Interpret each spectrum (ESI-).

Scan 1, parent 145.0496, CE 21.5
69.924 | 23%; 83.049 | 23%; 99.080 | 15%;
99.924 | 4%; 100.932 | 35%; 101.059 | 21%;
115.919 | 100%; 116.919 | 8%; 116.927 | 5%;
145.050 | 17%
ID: Likely inorganic or metal-containing ion. A better scan would help confirm this. The spectrum may be mixed. Retention time: 33.8 min.

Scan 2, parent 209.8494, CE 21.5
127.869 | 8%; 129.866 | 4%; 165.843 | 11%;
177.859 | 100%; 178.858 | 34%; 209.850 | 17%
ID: Likely inorganic or metal-containing ion. Retention time: 33.8 min.

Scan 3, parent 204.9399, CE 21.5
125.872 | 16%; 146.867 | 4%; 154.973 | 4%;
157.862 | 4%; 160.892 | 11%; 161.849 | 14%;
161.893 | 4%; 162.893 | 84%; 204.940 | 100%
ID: Likely inorganic or metal-containing ion. Retention time: 33.8 min.

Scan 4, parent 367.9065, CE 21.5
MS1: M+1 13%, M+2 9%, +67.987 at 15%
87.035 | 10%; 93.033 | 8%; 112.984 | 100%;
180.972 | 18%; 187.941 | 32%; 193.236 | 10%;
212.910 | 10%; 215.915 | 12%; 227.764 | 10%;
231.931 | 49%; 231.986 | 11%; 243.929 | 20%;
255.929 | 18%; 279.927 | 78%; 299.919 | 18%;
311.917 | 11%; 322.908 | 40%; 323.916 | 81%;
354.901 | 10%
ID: Likely inorganic or metal-containing ion. Retention time: 33.8 min.

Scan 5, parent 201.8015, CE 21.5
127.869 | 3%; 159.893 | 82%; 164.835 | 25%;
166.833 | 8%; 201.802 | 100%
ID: Likely inorganic or metal-containing ion. The spectrum may be mixed. Retention time: 33.8 min.

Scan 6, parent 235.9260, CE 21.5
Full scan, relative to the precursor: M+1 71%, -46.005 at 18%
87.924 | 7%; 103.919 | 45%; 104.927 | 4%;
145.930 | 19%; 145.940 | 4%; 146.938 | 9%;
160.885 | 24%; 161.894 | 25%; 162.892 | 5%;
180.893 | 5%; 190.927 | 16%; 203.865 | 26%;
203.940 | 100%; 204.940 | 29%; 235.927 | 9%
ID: Likely inorganic or metal-containing ion. Retention time: 33.8 min.

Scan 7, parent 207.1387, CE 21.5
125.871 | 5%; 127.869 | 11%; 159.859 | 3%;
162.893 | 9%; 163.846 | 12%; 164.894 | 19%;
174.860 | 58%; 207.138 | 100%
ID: Likely inorganic or metal-containing ion. The spectrum may be mixed. Retention time: 33.8 min.

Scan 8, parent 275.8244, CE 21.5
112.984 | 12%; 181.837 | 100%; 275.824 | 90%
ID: Likely inorganic or metal-containing ion. A better scan would help confirm this. Retention time: 33.8 min.

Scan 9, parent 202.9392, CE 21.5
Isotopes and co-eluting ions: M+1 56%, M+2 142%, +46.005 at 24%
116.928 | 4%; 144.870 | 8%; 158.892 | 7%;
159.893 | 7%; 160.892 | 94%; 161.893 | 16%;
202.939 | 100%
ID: Likely inorganic or metal-containing ion. Retention time: 33.8 min.

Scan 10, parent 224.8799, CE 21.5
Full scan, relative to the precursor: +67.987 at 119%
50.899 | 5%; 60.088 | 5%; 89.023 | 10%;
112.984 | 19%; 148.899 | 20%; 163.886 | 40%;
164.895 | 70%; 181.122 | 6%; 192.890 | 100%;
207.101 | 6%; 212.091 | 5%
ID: Likely inorganic or metal-containing ion. Retention time: 33.8 min.

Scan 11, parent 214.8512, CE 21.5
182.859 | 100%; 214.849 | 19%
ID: Likely inorganic or metal-containing ion. The spectrum may be mixed. Retention time: 33.8 min.

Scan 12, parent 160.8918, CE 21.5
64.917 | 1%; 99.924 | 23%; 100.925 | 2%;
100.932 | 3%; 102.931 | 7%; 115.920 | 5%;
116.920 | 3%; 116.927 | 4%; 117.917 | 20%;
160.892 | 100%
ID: Likely inorganic or metal-containing ion. The spectrum may be mixed. Retention time: 33.8 min.

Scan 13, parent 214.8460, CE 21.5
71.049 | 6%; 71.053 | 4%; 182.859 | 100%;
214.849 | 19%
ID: Likely inorganic or metal-containing ion. The spectrum may be mixed. Retention time: 33.8 min.

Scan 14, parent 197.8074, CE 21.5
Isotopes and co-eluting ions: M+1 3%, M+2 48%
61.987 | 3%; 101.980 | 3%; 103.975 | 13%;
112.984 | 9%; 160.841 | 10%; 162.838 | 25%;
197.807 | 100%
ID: Likely inorganic or metal-containing ion. Retention time: 33.8 min.

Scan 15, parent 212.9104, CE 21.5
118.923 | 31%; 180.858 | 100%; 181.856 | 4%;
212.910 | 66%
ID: Likely inorganic or metal-containing ion. The spectrum may be mixed. Retention time: 33.8 min.

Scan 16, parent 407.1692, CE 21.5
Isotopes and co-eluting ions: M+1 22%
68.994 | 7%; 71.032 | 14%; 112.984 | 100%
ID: Composition C19H26F3O6-; not identified further. This ion alone may not settle the call. Retention time: 33.8 min.

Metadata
Species: Solanum lycopersicum
Mass spectrometer: Thermo Q Exactive Plus Orbitrap
Preparation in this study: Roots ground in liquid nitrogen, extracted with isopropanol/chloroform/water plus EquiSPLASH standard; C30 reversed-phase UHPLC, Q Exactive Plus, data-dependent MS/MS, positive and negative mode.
Strain: Moneymaker
Material: roots
Method: C30 reversed phase, negative mode
Treatment: control (no waterlogging)
Extract: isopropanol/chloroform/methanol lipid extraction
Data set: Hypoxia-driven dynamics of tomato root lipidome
